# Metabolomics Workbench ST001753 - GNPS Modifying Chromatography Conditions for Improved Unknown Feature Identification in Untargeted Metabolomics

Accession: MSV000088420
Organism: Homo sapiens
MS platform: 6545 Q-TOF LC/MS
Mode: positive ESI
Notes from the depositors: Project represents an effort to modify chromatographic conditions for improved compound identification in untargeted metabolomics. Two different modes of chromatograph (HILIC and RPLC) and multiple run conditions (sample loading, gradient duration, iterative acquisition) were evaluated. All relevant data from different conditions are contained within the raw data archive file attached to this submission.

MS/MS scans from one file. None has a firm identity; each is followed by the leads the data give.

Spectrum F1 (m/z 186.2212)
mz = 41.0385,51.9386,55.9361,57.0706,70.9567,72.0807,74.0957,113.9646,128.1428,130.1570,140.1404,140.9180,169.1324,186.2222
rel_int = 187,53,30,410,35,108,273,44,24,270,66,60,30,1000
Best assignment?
Best ion formula, uncertain: C12H28N+. This spectrum alone may not be enough to confirm it.
Assigned peaks: 41.0385 C3H5+; 57.0706 C4H9+; 72.0807 C4H10N+; 74.0957 C4H12N+; 128.1428 C8H18N+ (C4H10 lost); 186.2222 precursor

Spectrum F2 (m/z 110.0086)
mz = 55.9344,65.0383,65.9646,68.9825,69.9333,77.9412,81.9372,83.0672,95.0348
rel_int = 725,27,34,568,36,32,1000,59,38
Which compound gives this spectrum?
Likely inorganic or metal-containing ion.

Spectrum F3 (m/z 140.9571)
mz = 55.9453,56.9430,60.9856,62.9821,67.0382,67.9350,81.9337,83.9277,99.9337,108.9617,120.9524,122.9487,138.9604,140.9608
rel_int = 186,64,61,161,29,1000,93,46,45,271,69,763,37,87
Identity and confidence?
Likely inorganic or metal-containing ion.

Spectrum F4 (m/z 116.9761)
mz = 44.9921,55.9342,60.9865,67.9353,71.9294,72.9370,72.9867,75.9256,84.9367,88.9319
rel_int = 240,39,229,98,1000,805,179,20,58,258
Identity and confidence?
Likely inorganic or metal-containing ion.

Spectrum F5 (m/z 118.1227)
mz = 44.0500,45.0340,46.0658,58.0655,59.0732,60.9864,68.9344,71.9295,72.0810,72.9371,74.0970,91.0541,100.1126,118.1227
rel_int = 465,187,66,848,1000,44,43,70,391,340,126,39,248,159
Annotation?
Likely N,N-Diethylethanolamine, CCN(CC)CCO (C6H15NO, [M+H]+).
Candidates for C6H15NO [M+H]+, with the chance of each: N,N-Diethylethanolamine, CCN(CC)CCO, p=0.79; not listed, p=0.21
Assigned peaks: 44.0500 C2H6N+ (C4H10O lost); 45.0340 C2H5O+ (C4H11N lost); 46.0658 C2H8N+ (C4H8O lost); 58.0655 C3H8N+ (C3H8O lost); 72.0810 C4H10N+ (C2H6O lost); 74.0970 C4H12N+ (C2H4O lost); 100.1126 C6H14N+ (H2O lost); 118.1227 precursor

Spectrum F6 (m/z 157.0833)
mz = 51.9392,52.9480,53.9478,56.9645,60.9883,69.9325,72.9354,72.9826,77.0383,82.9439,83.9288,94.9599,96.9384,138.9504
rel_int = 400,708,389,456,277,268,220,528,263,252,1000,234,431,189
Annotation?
Likely inorganic or metal-containing ion.

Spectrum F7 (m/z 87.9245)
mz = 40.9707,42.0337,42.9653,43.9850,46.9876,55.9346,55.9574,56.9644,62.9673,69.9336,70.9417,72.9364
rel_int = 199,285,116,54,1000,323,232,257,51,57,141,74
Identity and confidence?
Likely inorganic or metal-containing ion.

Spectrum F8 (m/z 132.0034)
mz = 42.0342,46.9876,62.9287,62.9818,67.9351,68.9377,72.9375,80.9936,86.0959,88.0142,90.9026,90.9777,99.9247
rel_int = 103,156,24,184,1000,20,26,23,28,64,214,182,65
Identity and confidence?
Likely inorganic or metal-containing ion.

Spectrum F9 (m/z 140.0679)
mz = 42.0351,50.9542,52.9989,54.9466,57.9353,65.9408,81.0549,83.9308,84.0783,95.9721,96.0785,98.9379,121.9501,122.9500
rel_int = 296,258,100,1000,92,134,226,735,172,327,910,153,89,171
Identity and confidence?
Best ion formula, uncertain: C5H11NNaO2+. This spectrum alone may not be enough to confirm it. Much of the strong signal is not assigned to this ion.

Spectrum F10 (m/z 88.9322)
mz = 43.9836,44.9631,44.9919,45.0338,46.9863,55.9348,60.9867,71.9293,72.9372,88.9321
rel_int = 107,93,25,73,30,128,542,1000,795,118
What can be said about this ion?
Likely inorganic or metal-containing ion.

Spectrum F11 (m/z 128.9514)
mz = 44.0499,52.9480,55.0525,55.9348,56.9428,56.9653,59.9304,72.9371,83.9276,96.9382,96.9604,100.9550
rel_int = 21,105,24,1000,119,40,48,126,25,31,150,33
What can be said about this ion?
Likely inorganic or metal-containing ion.

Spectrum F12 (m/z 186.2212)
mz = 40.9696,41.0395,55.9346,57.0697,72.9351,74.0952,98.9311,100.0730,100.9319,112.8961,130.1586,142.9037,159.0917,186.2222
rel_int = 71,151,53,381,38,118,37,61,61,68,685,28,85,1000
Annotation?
Best ion formula, uncertain: C12H28N+. This spectrum alone may not be enough to confirm it.
Assigned peaks: 41.0395 C3H5+; 57.0697 C4H9+; 130.1586 C8H20N+ (C4H8 lost); 186.2222 precursor

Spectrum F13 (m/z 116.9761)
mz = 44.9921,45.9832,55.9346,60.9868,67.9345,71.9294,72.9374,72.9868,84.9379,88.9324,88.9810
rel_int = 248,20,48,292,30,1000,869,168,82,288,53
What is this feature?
Likely inorganic or metal-containing ion.

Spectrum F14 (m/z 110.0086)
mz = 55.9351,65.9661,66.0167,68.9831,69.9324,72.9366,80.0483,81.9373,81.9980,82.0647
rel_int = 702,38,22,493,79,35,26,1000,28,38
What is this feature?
Likely inorganic or metal-containing ion.

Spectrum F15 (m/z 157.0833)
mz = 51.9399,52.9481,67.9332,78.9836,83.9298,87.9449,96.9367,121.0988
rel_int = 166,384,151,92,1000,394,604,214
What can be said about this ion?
Likely inorganic or metal-containing ion.

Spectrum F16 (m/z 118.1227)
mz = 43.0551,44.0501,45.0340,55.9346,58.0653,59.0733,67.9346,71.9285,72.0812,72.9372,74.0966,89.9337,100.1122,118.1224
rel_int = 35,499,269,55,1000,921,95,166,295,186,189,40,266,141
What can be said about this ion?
Likely N,N-Diethylethanolamine, CCN(CC)CCO (C6H15NO, [M+H]+).
Candidates for C6H15NO [M+H]+, with the chance of each: N,N-Diethylethanolamine, CCN(CC)CCO, p=0.79; not listed, p=0.21
Assigned peaks: 44.0501 C2H6N+ (C4H10O lost); 45.0340 C2H5O+ (C4H11N lost); 58.0653 C3H8N+ (C3H8O lost); 72.0812 C4H10N+ (C2H6O lost); 74.0966 C4H12N+ (C2H4O lost); 100.1122 C6H14N+ (H2O lost); 118.1224 precursor

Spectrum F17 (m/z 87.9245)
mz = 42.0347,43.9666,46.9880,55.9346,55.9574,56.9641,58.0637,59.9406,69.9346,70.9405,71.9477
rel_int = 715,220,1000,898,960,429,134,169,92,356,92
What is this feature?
Likely inorganic or metal-containing ion.

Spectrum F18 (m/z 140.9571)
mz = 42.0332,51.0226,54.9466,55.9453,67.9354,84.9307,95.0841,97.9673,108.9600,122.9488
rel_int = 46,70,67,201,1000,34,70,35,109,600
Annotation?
Likely inorganic or metal-containing ion.

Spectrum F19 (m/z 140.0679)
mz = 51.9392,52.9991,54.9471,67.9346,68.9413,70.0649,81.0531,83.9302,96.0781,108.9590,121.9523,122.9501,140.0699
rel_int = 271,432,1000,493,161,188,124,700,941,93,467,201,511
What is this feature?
Precursor loses CO2 to 96.0781. Fragments with one fitting formula: 70.0649 C4H8N+. Possible markers: 70.0649 (proline immonium). Formula: undetermined. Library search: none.

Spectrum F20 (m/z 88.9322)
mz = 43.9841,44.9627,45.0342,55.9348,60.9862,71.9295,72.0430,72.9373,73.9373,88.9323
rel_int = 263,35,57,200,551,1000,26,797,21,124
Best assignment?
Likely inorganic or metal-containing ion.

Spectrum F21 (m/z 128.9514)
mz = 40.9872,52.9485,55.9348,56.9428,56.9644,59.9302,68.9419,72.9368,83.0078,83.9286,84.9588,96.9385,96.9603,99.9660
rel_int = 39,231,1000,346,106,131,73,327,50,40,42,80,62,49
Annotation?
Likely inorganic or metal-containing ion.

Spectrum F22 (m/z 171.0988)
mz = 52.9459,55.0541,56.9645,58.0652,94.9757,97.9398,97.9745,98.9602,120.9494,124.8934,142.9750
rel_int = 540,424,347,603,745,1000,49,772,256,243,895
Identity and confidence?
Formula: undetermined. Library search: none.

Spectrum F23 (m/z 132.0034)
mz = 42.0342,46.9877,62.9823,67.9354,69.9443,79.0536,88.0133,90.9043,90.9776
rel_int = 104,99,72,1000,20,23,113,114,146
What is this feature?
Likely inorganic or metal-containing ion.

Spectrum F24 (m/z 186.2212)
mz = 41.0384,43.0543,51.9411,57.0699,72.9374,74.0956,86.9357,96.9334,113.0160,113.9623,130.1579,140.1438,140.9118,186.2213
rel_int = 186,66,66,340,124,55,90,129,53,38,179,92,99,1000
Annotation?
Best ion formula, uncertain: C12H28N+. This spectrum alone may not be enough to confirm it.
Assigned peaks: 41.0384 C3H5+; 43.0543 C3H7+; 57.0699 C4H9+; 74.0956 C4H12N+; 130.1579 C8H20N+ (C4H8 lost); 186.2213 precursor

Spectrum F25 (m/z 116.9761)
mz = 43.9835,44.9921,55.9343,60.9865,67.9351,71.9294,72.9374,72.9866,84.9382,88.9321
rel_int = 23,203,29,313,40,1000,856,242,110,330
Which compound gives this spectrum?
Likely inorganic or metal-containing ion.

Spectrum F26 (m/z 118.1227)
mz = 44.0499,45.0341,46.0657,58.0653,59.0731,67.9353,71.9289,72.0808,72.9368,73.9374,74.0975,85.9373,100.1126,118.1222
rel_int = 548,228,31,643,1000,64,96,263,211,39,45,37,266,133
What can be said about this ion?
Likely N,N-Diethylethanolamine, CCN(CC)CCO (C6H15NO, [M+H]+).
Candidates for C6H15NO [M+H]+, with the chance of each: N,N-Diethylethanolamine, CCN(CC)CCO, p=0.79; not listed, p=0.21
Assigned peaks: 44.0499 C2H6N+ (C4H10O lost); 45.0341 C2H5O+ (C4H11N lost); 58.0653 C3H8N+ (C3H8O lost); 72.0808 C4H10N+ (C2H6O lost); 100.1126 C6H14N+ (H2O lost); 118.1222 precursor

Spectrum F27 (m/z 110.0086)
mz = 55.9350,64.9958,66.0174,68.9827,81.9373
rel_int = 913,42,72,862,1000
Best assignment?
Likely inorganic or metal-containing ion.

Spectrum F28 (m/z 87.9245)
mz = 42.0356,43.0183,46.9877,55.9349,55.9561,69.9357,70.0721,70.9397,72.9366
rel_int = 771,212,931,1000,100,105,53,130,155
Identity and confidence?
Likely inorganic or metal-containing ion.

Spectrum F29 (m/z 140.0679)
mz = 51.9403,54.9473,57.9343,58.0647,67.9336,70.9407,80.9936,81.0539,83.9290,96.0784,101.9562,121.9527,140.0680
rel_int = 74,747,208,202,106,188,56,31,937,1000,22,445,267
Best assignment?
Best ion formula, uncertain: C5H11NNaO2+. This spectrum alone may not be enough to confirm it. Much of the strong signal is not assigned to this ion.
